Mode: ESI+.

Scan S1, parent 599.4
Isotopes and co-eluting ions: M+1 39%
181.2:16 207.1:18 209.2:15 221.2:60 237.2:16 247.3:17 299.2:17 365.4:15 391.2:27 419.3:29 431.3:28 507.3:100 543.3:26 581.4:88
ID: Tentative composition C40H55O4+. This spectrum alone may not be enough to confirm it. Eluted at 53.6 min. Energy setting: 35.

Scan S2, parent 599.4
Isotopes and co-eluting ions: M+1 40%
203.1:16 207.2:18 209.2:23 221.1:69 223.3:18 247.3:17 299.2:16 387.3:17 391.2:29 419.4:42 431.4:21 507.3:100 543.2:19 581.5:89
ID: Tentative composition C40H55O4+. This spectrum alone may not be enough to confirm it. Eluted at 53.6 min. Energy setting: 35.

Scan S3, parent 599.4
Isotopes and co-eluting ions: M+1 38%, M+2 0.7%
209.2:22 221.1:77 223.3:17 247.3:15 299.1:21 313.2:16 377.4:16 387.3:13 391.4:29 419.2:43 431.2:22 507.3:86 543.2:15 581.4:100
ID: Tentative composition C40H55O4+. This spectrum alone may not be enough to confirm it. Eluted at 53.7 min. Energy setting: 35.

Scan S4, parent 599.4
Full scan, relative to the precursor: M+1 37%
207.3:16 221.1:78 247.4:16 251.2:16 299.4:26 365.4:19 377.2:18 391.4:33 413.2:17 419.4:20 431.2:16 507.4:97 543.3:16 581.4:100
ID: Tentative composition C40H55O4+. This spectrum alone may not be enough to confirm it. Eluted at 53.7 min. Energy setting: 35.

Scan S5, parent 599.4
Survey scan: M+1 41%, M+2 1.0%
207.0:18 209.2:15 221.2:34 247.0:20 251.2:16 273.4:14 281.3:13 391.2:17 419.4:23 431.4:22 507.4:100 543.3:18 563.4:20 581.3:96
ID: Tentative composition C40H55O4+. This spectrum alone may not be enough to confirm it. Eluted at 53.7 min. Energy setting: 35.

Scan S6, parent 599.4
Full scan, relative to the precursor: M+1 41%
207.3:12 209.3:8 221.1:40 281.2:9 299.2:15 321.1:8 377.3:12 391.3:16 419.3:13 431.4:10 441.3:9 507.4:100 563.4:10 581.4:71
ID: Tentative composition C40H55O4+. This spectrum alone may not be enough to confirm it. Eluted at 53.8 min. Energy setting: 35.

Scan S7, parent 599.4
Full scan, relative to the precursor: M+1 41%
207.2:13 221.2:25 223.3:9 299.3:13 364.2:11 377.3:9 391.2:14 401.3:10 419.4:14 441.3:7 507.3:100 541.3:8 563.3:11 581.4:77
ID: Tentative composition C40H55O4+. This spectrum alone may not be enough to confirm it. Eluted at 53.8 min. Energy setting: 35.

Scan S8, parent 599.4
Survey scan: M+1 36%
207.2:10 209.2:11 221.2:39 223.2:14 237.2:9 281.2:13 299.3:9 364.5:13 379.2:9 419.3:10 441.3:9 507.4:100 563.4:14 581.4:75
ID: Tentative composition C40H55O4+. This spectrum alone may not be enough to confirm it. Eluted at 53.8 min. Energy setting: 35.

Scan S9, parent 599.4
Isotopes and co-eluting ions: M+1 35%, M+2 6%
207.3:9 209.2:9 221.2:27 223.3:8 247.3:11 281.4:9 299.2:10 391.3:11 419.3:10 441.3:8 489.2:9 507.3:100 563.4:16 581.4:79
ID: Tentative composition C40H55O4+. This spectrum alone may not be enough to confirm it. Eluted at 53.8 min. Energy setting: 35.

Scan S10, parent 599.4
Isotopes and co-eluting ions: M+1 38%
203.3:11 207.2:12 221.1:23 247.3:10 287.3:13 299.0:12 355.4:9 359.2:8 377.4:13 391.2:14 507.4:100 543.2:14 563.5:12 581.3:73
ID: Tentative composition C40H55O4+. This spectrum alone may not be enough to confirm it. Eluted at 53.9 min. Energy setting: 35.

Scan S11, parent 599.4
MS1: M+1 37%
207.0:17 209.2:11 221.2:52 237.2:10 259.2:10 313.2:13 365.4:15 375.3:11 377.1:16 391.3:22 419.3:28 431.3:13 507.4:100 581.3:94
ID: Tentative composition C40H55O4+. This spectrum alone may not be enough to confirm it. Eluted at 53.9 min. Energy setting: 35.

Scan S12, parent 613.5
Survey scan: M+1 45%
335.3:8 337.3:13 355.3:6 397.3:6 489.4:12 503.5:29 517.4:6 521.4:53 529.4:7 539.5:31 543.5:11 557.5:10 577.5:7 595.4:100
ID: Tentative composition C39H65O5+. This spectrum alone may not be enough to confirm it. Eluted at 53.9 min. Energy setting: 35.

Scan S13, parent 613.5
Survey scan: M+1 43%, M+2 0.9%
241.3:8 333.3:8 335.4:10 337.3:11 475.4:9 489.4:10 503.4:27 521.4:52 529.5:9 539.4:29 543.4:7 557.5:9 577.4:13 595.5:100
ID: Tentative composition C39H65O5+. This spectrum alone may not be enough to confirm it. Eluted at 54.0 min. Energy setting: 35.

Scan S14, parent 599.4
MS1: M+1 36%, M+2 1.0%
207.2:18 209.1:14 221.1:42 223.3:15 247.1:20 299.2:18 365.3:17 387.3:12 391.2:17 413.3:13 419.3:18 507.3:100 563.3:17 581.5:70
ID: Tentative composition C40H55O4+. This spectrum alone may not be enough to confirm it. Eluted at 54.0 min. Energy setting: 35.

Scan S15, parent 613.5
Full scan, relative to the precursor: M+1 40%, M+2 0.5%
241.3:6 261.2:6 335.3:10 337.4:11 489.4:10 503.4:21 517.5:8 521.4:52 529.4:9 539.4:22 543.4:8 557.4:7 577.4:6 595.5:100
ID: Tentative composition C39H65O5+. This spectrum alone may not be enough to confirm it. Eluted at 54.0 min. Energy setting: 35.

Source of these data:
Source given for the study: Spinacia oleracea
Mass spectrometer: LTQ-FT (Thermo Fisher Scientific)
Sample: treatment: normal film; tissue: leaf; cultivar: Kanaji; organism: Spinacia oleracea
